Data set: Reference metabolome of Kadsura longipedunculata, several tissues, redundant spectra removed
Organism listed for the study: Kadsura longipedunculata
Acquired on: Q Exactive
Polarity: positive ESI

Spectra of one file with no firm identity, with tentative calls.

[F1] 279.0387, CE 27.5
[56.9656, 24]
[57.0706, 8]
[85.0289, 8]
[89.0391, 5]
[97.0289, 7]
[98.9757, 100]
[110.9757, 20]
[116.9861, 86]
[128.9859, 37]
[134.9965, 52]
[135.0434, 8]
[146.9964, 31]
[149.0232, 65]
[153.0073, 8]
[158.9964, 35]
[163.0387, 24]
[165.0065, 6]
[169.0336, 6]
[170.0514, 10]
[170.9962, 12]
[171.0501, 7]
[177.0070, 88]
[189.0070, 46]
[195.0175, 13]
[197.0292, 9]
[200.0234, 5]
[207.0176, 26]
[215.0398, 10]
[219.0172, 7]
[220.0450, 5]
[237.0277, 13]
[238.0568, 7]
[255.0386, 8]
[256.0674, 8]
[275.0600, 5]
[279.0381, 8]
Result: Likely calcium adduct ion: CaC8H15O8+.

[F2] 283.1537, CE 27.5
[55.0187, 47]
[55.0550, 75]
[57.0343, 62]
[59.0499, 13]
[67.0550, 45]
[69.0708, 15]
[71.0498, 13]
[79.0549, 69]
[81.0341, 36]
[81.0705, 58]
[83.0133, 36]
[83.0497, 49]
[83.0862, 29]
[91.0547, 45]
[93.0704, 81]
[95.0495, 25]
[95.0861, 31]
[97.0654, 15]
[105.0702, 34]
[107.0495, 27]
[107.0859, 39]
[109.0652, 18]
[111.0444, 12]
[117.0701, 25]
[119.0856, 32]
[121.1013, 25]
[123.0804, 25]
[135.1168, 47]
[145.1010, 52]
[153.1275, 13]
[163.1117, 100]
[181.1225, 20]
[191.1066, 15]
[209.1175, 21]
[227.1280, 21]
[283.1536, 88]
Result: Likely formula C15H22O5 ([M+H]+, ion C15H23O5+).
Peaks: 283.1536 = C15H23O5+ precursor; 227.1280 = C12H19O4+; 209.1175 = C12H17O3+; 191.1066 = C12H15O2+; 181.1225 = C11H17O2+; 163.1117 = C11H15O+; 153.1275 = C10H17O+; 145.1010 = C11H13+; 135.1168 = C10H15+; 123.0804 = C8H11O+; 121.1013 = C9H13+; 119.0856 = C9H11+; 117.0701 = C9H9+; 111.0444 = C6H7O2+; 109.0652 = C7H9O+; 107.0859 = C8H11+; 107.0495 = C7H7O+; 105.0702 = C8H9+; 97.0654 = C6H9O+; 95.0861 = C7H11+; 95.0495 = C6H7O+; 93.0704 = C7H9+; 91.0547 = C7H7+; 83.0862 = C6H11+; 83.0497 = C5H7O+; 83.0133 = C4H3O2+; 81.0705 = C6H9+; 81.0341 = C5H5O+; 79.0549 = C6H7+; 71.0498 = C4H7O+; 69.0708 = C5H9+; 67.0550 = C5H7+; 59.0499 = C3H7O+; 57.0343 = C3H5O+; 55.0550 = C4H7+; 55.0187 = C3H3O+

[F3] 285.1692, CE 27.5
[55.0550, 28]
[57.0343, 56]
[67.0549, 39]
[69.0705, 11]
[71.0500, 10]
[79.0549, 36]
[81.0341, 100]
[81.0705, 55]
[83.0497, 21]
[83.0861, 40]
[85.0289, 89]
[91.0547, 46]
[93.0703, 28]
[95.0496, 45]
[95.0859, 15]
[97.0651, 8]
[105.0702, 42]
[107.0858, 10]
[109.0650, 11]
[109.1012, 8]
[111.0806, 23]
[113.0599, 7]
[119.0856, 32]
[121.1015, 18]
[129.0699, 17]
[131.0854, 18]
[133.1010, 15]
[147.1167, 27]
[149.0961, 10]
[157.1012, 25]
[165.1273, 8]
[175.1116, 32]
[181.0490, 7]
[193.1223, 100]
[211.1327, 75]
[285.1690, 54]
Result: Likely formula C15H24O5 ([M+H]+, ion C15H25O5+). Likely class: Fatty Acyls.
Peaks: 285.1690 = C15H25O5+ precursor; 211.1327 = C12H19O3+; 193.1223 = C12H17O2+; 175.1116 = C12H15O+; 165.1273 = C11H17O+; 157.1012 = C12H13+; 149.0961 = C10H13O+; 147.1167 = C11H15+; 133.1010 = C10H13+; 131.0854 = C10H11+; 129.0699 = C10H9+; 121.1015 = C9H13+; 119.0856 = C9H11+; 113.0599 = C6H9O2+; 111.0806 = C7H11O+; 109.1012 = C8H13+; 109.0650 = C7H9O+; 107.0858 = C8H11+; 105.0702 = C8H9+; 97.0651 = C6H9O+; 95.0859 = C7H11+; 95.0496 = C6H7O+; 93.0703 = C7H9+; 91.0547 = C7H7+; 85.0289 = C4H5O2+; 83.0861 = C6H11+; 83.0497 = C5H7O+; 81.0705 = C6H9+; 81.0341 = C5H5O+; 79.0549 = C6H7+; 71.0500 = C4H7O+; 69.0705 = C5H9+; 67.0549 = C5H7+; 57.0343 = C3H5O+; 55.0550 = C4H7+
Candidates for C15H24O5 [M+H]+, with the chance of each: O=C(CCCCCCCc1ccco1)OCC(O)CO (in silico) 11%; CCC=CCC1C(=O)CCC1CC(=O)OCC(O)CO 10%; something else 79%

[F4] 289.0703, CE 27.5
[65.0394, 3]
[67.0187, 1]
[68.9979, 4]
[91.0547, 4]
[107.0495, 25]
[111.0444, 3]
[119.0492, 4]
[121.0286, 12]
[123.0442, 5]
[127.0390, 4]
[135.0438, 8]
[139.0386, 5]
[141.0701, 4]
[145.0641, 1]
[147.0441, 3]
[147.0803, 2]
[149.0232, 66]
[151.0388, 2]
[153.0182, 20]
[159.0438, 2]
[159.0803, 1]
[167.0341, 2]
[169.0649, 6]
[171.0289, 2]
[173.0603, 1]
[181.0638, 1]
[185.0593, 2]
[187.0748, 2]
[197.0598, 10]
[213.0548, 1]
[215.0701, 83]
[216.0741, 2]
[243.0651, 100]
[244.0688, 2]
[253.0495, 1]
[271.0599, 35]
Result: Likely Dihydrokaempferol, O=C1c2c(O)cc(O)cc2OC(c2ccc(O)cc2)C1O (C15H12O6, [M+H]+). Likely class: Flavonoids.
Peaks: 271.0599 = C15H11O5+; 243.0651 = C14H11O4+; 215.0701 = C13H11O3+; 197.0598 = C13H9O2+; 169.0649 = C12H9O+; 153.0182 = C7H5O4+; 149.0232 = C8H5O3+; 139.0386 = C7H7O3+; 135.0438 = C8H7O2+; 127.0390 = C6H7O3+; 123.0442 = C7H7O2+; 121.0286 = C7H5O2+; 119.0492 = C8H7O+; 107.0495 = C7H7O+; 91.0547 = C7H7+ benzyl/tropylium
Candidates for C15H12O6 [M+H]+, with the chance of each: Dihydrokaempferol, O=C1c2c(O)cc(O)cc2OC(c2ccc(O)cc2)C1O 73%; something else 27%

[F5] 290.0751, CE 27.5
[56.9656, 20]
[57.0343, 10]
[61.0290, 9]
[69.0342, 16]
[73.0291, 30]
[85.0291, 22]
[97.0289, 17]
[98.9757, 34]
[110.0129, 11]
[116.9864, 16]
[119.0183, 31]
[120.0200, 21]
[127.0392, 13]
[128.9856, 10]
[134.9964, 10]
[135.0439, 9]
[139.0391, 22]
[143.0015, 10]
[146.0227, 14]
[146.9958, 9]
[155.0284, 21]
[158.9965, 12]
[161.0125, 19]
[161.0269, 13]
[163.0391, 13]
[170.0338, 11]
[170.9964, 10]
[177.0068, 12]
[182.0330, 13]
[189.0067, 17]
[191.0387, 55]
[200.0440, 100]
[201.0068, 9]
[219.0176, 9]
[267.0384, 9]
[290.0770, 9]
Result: Precursor loses C6H12O6 to 110.0129. Small ions: 139.0391 C7H7O3+, 127.0392 C6H7O3+, 97.0289 C5H5O2+. No formula scored well. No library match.

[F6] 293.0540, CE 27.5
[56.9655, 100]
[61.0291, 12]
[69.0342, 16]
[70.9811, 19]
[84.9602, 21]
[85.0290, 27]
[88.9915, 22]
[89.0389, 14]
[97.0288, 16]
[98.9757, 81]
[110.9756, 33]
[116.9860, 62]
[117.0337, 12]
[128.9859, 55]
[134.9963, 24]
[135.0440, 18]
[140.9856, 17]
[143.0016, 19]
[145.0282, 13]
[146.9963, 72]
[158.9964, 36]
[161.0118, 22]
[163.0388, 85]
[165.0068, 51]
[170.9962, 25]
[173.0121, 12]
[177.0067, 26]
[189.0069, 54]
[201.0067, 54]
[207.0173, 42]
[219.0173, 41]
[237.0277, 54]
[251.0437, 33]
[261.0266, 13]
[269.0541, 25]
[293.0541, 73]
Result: Likely calcium adduct ion: CaC9H17O8+.

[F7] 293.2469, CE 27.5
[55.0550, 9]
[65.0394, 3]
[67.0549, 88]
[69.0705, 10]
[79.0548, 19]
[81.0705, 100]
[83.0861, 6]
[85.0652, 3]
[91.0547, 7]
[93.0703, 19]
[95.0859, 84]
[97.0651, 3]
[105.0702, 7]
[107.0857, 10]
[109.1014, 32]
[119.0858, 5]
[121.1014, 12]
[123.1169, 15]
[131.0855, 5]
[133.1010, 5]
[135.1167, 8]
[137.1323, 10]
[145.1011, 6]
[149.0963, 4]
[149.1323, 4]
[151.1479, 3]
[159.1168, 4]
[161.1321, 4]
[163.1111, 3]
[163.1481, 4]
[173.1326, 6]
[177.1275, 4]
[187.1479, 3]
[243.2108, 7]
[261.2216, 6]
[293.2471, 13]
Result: Tentatively the lipid FA 18:3 methyl ester (C19H32O2, [M+H]+).
Peaks: 293.2471 = C19H33O2+ precursor; 261.2216 = C18H29O+; 243.2108 = C18H27+; 163.1481 = C12H19+; 159.1168 = C12H15+; 149.1323 = C11H17+; 145.1011 = C11H13+; 137.1323 = C10H17+; 135.1167 = C10H15+; 133.1010 = C10H13+; 131.0855 = C10H11+; 123.1169 = C9H15+; 121.1014 = C9H13+; 119.0858 = C9H11+; 109.1014 = C8H13+; 107.0857 = C8H11+; 105.0702 = C8H9+; 95.0859 = C7H11+; 93.0703 = C7H9+; 91.0547 = C7H7+; 83.0861 = C6H11+; 81.0705 = C6H9+; 79.0548 = C6H7+; 69.0705 = C5H9+; 67.0549 = C5H7+; 55.0550 = C4H7+

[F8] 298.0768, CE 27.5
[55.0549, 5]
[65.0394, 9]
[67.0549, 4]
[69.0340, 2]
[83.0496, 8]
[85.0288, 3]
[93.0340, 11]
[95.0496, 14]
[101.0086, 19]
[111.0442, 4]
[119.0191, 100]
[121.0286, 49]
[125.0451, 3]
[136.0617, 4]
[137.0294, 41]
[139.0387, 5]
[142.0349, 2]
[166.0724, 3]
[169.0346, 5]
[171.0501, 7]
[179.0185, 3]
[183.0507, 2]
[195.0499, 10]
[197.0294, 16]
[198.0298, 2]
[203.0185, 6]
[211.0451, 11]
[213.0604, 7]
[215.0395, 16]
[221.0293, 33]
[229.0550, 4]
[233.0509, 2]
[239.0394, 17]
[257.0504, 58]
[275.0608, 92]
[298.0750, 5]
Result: Small ions: 95.0496 C6H7O+, 93.0340 C6H5O+, 83.0496 C5H7O+. No formula scored well. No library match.

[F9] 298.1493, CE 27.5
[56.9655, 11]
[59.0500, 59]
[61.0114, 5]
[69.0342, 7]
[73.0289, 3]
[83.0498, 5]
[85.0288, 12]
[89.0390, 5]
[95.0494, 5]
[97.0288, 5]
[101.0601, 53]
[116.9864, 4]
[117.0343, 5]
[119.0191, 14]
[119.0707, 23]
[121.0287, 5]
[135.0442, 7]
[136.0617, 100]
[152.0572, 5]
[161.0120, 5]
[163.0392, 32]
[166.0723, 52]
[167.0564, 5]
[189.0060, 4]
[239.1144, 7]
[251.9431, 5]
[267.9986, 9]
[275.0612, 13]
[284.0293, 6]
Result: Small ions: 166.0723 C6H8N5O+, 136.0617 C5H6N5+, 119.0707 C5H11O3+, 101.0601 C5H9O2+, 97.0288 C5H5O2+, 95.0494 C6H7O+, 89.0390 C7H5+, 85.0288 C4H5O2+. No formula scored well. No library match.

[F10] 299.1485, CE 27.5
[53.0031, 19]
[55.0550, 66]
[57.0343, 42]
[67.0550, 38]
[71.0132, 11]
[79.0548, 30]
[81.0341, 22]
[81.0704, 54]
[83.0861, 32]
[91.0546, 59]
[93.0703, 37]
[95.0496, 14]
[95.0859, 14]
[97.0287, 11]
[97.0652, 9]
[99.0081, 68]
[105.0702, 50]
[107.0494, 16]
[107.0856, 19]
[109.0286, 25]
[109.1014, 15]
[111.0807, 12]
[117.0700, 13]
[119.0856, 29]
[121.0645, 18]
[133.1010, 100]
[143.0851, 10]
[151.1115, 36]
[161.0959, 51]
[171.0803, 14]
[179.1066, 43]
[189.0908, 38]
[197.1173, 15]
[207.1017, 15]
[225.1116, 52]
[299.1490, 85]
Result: Likely formula C15H22O6 ([M+H]+, ion C15H23O6+).
Peaks: 299.1490 = C15H23O6+ precursor; 225.1116 = C12H17O4+; 207.1017 = C12H15O3+; 197.1173 = C11H17O3+; 189.0908 = C12H13O2+; 179.1066 = C11H15O2+; 171.0803 = C12H11O+; 161.0959 = C11H13O+; 151.1115 = C10H15O+; 143.0851 = C11H11+; 133.1010 = C10H13+; 121.0645 = C8H9O+; 119.0856 = C9H11+; 117.0700 = C9H9+; 111.0807 = C7H11O+; 109.1014 = C8H13+; 109.0286 = C6H5O2+; 107.0856 = C8H11+; 107.0494 = C7H7O+; 105.0702 = C8H9+; 99.0081 = C4H3O3+; 97.0652 = C6H9O+; 97.0287 = C5H5O2+; 95.0859 = C7H11+; 95.0496 = C6H7O+; 93.0703 = C7H9+; 91.0546 = C7H7+; 83.0861 = C6H11+; 81.0704 = C6H9+; 81.0341 = C5H5O+; 79.0548 = C6H7+; 71.0132 = C3H3O2+; 67.0550 = C5H7+; 57.0343 = C3H5O+; 55.0550 = C4H7+; 53.0031 = C3HO+

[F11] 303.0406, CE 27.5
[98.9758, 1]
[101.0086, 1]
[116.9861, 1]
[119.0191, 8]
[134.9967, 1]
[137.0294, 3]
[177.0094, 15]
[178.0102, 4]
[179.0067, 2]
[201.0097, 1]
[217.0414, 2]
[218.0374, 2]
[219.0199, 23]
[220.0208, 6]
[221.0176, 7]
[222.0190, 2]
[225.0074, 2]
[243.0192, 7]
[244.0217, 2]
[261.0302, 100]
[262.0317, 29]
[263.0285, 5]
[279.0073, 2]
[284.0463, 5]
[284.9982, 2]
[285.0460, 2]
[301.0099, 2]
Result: Precursor loses C2H2O to 261.0302. Candidate ion formulas, none certain: C11H13Cl2N4O2+, score 0.17. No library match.

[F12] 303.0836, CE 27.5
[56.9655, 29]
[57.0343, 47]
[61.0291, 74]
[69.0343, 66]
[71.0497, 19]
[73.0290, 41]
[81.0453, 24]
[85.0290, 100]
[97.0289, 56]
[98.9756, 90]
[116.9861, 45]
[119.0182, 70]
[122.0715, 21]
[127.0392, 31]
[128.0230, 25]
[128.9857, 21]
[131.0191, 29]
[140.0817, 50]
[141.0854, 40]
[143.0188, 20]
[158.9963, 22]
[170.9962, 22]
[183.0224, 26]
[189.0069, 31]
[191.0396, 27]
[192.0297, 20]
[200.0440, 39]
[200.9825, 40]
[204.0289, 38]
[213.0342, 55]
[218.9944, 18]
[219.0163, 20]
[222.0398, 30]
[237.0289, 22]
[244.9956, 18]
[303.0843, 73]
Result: Small ions: 140.0817 C6H10N3O+, 127.0392 C6H7O3+, 122.0715 C6H8N3+, 97.0289 C5H5O2+, 85.0290 C4H5O2+, 81.0453 C4H5N2+, 73.0290 C3H5O2+, 71.0497 C4H7O+. No formula scored well. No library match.

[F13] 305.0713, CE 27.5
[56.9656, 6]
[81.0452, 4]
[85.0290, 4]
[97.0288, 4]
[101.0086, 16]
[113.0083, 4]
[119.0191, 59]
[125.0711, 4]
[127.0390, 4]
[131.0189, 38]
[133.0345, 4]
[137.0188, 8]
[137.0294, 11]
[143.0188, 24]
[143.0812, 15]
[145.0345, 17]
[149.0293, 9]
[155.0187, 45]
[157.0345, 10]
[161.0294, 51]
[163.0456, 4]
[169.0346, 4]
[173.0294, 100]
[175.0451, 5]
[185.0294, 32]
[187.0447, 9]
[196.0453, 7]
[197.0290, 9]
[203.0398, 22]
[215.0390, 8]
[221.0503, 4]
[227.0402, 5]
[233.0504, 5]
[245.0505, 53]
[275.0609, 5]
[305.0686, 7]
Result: Precursor loses C2H4O2 to 245.0505, C5H8O4 to 173.0294, C6H10O5 to 143.0188. No formula scored well. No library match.

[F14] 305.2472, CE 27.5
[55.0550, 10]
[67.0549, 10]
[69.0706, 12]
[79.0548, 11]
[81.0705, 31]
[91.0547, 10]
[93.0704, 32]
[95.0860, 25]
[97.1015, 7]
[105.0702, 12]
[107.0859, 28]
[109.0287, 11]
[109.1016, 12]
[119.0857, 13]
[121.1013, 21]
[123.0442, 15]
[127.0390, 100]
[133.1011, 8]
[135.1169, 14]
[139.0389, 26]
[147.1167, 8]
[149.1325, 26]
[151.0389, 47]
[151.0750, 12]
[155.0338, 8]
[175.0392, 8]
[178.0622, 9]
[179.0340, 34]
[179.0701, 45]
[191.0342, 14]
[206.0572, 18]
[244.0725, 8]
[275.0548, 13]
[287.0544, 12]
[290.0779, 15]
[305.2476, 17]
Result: The ion is C20H33O2+.

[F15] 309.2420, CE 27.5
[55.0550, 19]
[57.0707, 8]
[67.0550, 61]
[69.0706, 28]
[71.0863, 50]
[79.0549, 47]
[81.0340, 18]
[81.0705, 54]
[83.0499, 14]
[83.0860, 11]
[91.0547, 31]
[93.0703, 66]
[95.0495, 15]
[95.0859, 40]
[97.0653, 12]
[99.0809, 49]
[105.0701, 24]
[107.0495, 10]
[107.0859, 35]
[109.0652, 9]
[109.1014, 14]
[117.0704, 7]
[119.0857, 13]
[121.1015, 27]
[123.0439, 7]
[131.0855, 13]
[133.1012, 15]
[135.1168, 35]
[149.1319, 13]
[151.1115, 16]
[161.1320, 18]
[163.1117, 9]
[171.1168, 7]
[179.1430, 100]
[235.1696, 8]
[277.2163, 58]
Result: Tentatively the lipid FA 18:3;O methyl ester (C19H32O3, [M+H]+).
Peaks: 277.2163 = C18H29O2+; 235.1696 = C15H23O2+; 179.1430 = C12H19O+; 163.1117 = C11H15O+; 161.1320 = C12H17+; 151.1115 = C10H15O+; 149.1319 = C11H17+; 135.1168 = C10H15+; 133.1012 = C10H13+; 131.0855 = C10H11+; 123.0439 = C7H7O2+; 121.1015 = C9H13+; 119.0857 = C9H11+; 117.0704 = C9H9+; 109.1014 = C8H13+; 109.0652 = C7H9O+; 107.0859 = C8H11+; 107.0495 = C7H7O+; 105.0701 = C8H9+; 99.0809 = C6H11O+; 97.0653 = C6H9O+; 95.0859 = C7H11+; 95.0495 = C6H7O+; 93.0703 = C7H9+; 91.0547 = C7H7+; 83.0860 = C6H11+; 83.0499 = C5H7O+; 81.0705 = C6H9+; 81.0340 = C5H5O+; 79.0549 = C6H7+; 71.0863 = C5H11+; 69.0706 = C5H9+; 67.0550 = C5H7+; 57.0707 = C4H9+; 55.0550 = C4H7+

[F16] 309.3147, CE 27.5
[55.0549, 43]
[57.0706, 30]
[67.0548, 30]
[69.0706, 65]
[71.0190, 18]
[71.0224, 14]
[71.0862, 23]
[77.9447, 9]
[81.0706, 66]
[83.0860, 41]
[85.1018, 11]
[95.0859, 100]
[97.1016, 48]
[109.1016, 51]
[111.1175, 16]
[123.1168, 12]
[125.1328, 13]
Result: Tentatively the lipid FOH 21:2 (C21H40O, [M+H]+).
Peaks: 125.1328 = C9H17+; 123.1168 = C9H15+; 111.1175 = C8H15+; 109.1016 = C8H13+; 97.1016 = C7H13+; 95.0859 = C7H11+; 85.1018 = C6H13+; 83.0860 = C6H11+; 81.0706 = C6H9+; 71.0862 = C5H11+; 69.0706 = C5H9+; 67.0548 = C5H7+; 57.0706 = C4H9+; 55.0549 = C4H7+
